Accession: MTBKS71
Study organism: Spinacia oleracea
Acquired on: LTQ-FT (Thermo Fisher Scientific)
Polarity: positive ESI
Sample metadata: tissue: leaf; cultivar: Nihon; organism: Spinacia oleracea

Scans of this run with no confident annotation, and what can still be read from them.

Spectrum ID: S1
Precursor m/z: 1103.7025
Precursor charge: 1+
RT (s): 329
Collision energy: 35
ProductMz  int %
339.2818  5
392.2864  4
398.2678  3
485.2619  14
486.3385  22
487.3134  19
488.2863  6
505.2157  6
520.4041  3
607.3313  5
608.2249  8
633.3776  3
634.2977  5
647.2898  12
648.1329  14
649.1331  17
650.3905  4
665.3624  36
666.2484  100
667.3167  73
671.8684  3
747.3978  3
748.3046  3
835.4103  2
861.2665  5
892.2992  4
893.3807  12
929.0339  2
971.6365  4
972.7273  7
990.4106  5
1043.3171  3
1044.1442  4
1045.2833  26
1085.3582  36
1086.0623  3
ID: [M+H]+ of C60H92N8O11; probably Aureobasidin A, CCC(C)C1NC(=O)C2CCCN2C(=O)C(Cc2ccccc2)N(C)C(=O)C(Cc2ccccc2)NC(=O)C(C(C)C)N(C)C(=O)C(C(C)CC)OC(=O)C(C(C)(C)O)N(C)C(=O)C(CC(C)C)NC(=O)C(C(C)C)N(C)C1=O or a near isomer. What was isolated is the M+2 isotope of that ion. (p = 0.76)

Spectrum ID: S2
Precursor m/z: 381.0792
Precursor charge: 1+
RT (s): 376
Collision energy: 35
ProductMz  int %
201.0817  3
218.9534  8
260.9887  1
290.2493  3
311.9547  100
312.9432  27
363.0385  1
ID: Reads as inorganic or metal-containing ion. (p = 0.80)

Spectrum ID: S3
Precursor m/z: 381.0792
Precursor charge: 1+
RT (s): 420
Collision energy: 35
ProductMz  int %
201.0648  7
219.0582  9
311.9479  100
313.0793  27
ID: Reads as inorganic or metal-containing ion. This scan alone may not settle the call. (p = 0.78)

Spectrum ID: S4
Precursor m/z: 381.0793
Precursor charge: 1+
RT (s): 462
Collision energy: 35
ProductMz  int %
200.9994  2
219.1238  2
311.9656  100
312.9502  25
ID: Reads as inorganic or metal-containing ion. (p = 0.65)

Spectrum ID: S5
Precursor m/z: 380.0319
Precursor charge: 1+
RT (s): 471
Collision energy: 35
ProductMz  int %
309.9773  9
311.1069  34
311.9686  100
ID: Reads as inorganic or metal-containing ion. (p = 0.80)

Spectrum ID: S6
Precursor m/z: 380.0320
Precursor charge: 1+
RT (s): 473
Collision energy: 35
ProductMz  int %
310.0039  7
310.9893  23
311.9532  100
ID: Reads as inorganic or metal-containing ion. This scan alone may not settle the call. (p = 0.78)

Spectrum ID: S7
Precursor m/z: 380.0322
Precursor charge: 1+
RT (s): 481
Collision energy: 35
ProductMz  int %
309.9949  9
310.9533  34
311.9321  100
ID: Reads as inorganic or metal-containing ion. This scan alone may not settle the call. (p = 0.78)

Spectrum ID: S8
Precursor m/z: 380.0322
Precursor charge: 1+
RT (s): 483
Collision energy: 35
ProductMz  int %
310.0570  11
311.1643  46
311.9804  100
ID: Reads as inorganic or metal-containing ion. This scan alone may not settle the call. (p = 0.78)

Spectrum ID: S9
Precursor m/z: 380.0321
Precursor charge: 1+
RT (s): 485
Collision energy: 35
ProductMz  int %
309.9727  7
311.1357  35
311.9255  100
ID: Reads as inorganic or metal-containing ion. This scan alone may not settle the call. (p = 0.78)

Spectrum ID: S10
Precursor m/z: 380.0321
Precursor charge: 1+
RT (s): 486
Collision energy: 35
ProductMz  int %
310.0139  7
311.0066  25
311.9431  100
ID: Reads as inorganic or metal-containing ion. This scan alone may not settle the call. (p = 0.78)

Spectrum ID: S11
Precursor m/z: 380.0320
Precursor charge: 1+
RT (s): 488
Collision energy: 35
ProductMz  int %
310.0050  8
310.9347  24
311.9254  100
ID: Reads as inorganic or metal-containing ion. This scan alone may not settle the call. (p = 0.78)

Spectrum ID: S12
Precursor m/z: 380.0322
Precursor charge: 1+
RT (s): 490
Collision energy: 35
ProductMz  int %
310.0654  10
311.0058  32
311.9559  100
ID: Reads as inorganic or metal-containing ion. (p = 0.80)

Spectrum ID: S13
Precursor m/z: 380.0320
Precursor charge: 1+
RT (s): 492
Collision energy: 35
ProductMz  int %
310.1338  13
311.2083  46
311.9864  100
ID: Reads as inorganic or metal-containing ion. This scan alone may not settle the call. (p = 0.78)

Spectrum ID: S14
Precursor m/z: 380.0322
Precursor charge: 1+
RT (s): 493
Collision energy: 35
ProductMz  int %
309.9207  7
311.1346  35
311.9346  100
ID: Reads as inorganic or metal-containing ion. This scan alone may not settle the call. (p = 0.78)

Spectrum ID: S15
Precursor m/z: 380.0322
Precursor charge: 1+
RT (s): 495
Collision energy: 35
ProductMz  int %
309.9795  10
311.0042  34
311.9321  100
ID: Reads as inorganic or metal-containing ion. This scan alone may not settle the call. (p = 0.78)

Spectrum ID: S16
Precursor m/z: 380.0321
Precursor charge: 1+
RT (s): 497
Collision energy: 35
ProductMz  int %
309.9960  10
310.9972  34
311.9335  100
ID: Reads as inorganic or metal-containing ion. This scan alone may not settle the call. (p = 0.78)
